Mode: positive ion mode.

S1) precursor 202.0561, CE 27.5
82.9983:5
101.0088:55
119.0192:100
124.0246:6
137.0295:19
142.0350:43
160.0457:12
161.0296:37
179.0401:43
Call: Mass differences fit C2H2O to 160.0457, C2H4O2 to 142.0350.

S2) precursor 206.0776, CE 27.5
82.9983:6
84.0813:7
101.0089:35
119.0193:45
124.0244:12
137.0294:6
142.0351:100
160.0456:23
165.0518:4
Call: Reads as magnesium adduct ion (MgC8H12N3O2+).

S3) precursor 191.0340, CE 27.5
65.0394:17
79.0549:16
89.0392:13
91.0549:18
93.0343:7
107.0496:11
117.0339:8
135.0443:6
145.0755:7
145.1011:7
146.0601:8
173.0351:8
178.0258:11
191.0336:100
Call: Ion formula C10H7O4+; adduct and structure open.

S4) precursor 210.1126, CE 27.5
91.0548:4 C7H7+
103.0547:5 C8H7+
105.0704:7 C8H9+
119.0733:5
120.0811:8 C8H10N+ (loss of C3H6O3)
129.0701:5 C10H9+ (loss of CH7NO3)
146.0602:6 C9H8NO+ (loss of C2H8O2)
146.0964:7 C10H12N+ (loss of CH2O2 + H2O)
149.0233:7
164.0707:7 C9H10NO2+ (loss of C2H6O)
164.1072:100 C10H14NO+ (loss of CH2O2)
174.0551:5
210.1125:19 precursor
Call: [M+H]+ of C11H15NO3; best candidate, uncertain: 2-(2-hydroxyethylamino)-3-phenylpropanoic acid, O=C(O)C(Cc1ccccc1)NCCO. Class: Carboxylic acids and derivatives.
Chance of each structure for C11H15NO3 [M+H]+: 2-(2-hydroxyethylamino)-3-phenylpropanoic acid, O=C(O)C(Cc1ccccc1)NCCO: 65% | none of these: 35%

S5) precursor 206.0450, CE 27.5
132.0446:24 C8H6NO+ (loss of C2H2O3)
178.0500:100 C9H8NO3+ (loss of CO)
206.0450:72 precursor
Call: [M+H]+ of C10H7NO4; best candidate, uncertain: xanthurenic acid, O=C(O)c1cc(O)c2cccc(O)c2n1. Class: Quinolines and derivatives.
Chance of each structure for C10H7NO4 [M+H]+: xanthurenic acid, O=C(O)c1cc(O)c2cccc(O)c2n1: 67% | none of these: 33%

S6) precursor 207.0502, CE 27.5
55.0187:30 C3H3O+
73.0292:34 C3H5O2+
81.0705:17
83.0135:54 C4H3O2+
91.0549:27
95.0133:100 C5H3O2+
95.0860:19
101.0239:65 C4H5O3+
105.0704:19
109.1015:18
111.0081:27 C5H3O3+ (loss of C2H8O4)
124.1123:30
129.0185:23 C5H5O4+ (loss of C2H6O3)
143.0341:29 C6H7O4+ (loss of CH2O2 + H2O)
Call: Likely formula C7H10O7 ([M+H]+, ion C7H11O7+).

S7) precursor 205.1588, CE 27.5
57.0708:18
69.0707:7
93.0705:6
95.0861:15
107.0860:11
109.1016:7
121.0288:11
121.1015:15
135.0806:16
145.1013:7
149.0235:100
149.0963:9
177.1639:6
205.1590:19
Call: Ion formula C14H21O+; adduct and structure open. Much of the strong signal is not assigned to this ion.

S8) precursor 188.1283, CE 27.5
55.0551:26 C4H7+
67.0550:10 C5H7+
79.0550:18 C6H7+
81.0705:9 C6H9+
83.0862:30 C6H11+
84.0452:9 C4H6NO+
97.1018:42 C7H13+ (loss of C2H5NO3)
107.0860:39 C8H11+ (loss of CH7NO3)
124.1123:18 C8H14N+ (loss of CH2O2 + H2O)
125.0964:45 C8H13O+ (loss of CH5NO2)
135.0807:28 C9H11O+ (loss of 2 H2O + NH3)
142.1228:23 C8H16NO+ (loss of CH2O2)
153.0912:20 C9H13O2+ (loss of H2O + NH3)
170.1178:100 C9H16NO2+ (loss of H2O)
Call: [M+H]+ of C9H17NO3; best candidate, uncertain: 9-amino-9-oxononanoic acid, NC(=O)CCCCCCCC(=O)O. Class: Fatty Acyls.
Chance of each structure for C9H17NO3 [M+H]+: 9-amino-9-oxononanoic acid, NC(=O)CCCCCCCC(=O)O: 51% | 8-amino-7-oxononanoic acid, CC(N)C(=O)CCCCCC(=O)O: 7% | 8-amino-2-methyl-8-oxooctanoic acid, CC(CCCCCC(N)=O)C(=O)O: 5% | none of these: 37%

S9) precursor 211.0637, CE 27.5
55.0188:16 C3H3O+
55.0551:100 C4H7+
62.9908:24 CH3OS+
74.9907:18 C2H3OS+
87.0270:20 C4H7S+
89.0240:14 C3H5O3+
93.0012:23 C2H5O2S+
102.9854:19 C3H3O2S+
105.0374:45 C4H9OS+
120.9957:85 C3H5O3S+ (loss of C4H10O2)
121.0320:15 C4H9O2S+ (loss of C3H6O3)
147.0476:17 C6H11O2S+ (loss of CH2O2 + H2O)
193.0531:79 C7H13O4S+ (loss of H2O)
211.0635:49 precursor
Call: Likely formula C7H14O5S ([M+H]+, ion C7H15O5S+).

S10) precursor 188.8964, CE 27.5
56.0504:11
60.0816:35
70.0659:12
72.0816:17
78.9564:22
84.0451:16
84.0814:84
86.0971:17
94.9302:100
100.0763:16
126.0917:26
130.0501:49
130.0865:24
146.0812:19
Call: Not annotated.

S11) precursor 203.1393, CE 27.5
86.0971:100 C5H12N+
130.0654:21
148.9771:4
157.0763:40
Call: Ion formula probably C9H19N2O3+. The call may need more than this one scan.
Chance of each structure for C9H18N2O3 [M+H]+: Leu-ala, CC(C)CC(N)C(=O)NC(C)C(=O)O: 12% | H-ile-ala-oh, CCC(C)C(N)C(=O)NC(C)C(=O)O: 4% | none of these: 84%

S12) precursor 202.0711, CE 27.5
56.0504:22 C3H6N+
84.0451:6 C4H6NO+
98.0242:5 C4H4NO2+
101.0238:6 C4H5O3+
102.0556:11 C4H8NO2+
114.0554:44 C5H8NO2+ (loss of C3H4O3)
124.0399:5 C6H6NO2+ (loss of C2H6O3)
124.0760:6 C7H10NO+ (loss of CH2O4)
142.0500:21 C6H8NO3+ (loss of C2H4O2)
142.0864:7
156.0656:100 C7H10NO3+ (loss of CH2O2)
184.0607:32 C8H10NO4+ (loss of H2O)
184.0962:6
Call: Ion formula probably C8H12NO5+. The call may need more than this one scan.

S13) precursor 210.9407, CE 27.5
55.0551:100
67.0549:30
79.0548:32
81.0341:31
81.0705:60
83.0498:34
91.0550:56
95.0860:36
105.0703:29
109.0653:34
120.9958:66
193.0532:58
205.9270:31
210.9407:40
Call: No confident match or formula.

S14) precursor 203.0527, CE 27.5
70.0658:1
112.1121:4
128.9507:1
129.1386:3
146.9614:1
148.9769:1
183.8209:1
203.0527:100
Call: Unassigned.

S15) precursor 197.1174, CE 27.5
81.0705:7 C6H9+
91.0548:12 C7H7+
93.0705:17 C7H9+
105.0704:27 C8H9+ (loss of C3H8O3)
107.0860:100 C8H11+ (loss of C3H6O3)
119.0859:13 C9H11+ (loss of C2H6O3)
121.1014:11 C9H13+ (loss of C2H4O3)
132.9584:8
133.1014:62 C10H13+ (loss of CH2O2 + H2O)
151.1119:16 C10H15O+ (loss of CH2O2)
161.0963:19 C11H13O+ (loss of 2 H2O)
167.1069:26 C10H15O2+ (loss of CH2O)
179.1068:38 C11H15O2+ (loss of H2O)
197.1174:77 precursor
Call: Likely Loliolide, CC1(C)CC(O)CC2(C)OC(=O)C=C12 (C11H16O3, [M+H]+).
Chance of each structure for C11H16O3 [M+H]+: Loliolide, CC1(C)CC(O)CC2(C)OC(=O)C=C12: 73% | CC1C2CC(C1CO)C1C(=O)OCC21: 5% | none of these: 22%

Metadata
Organism listed for the study: Begonia cucullata
Instrument: Q Exactive
Data set: Reference metabolome of Begonia cucullata, several tissues, redundant spectra removed
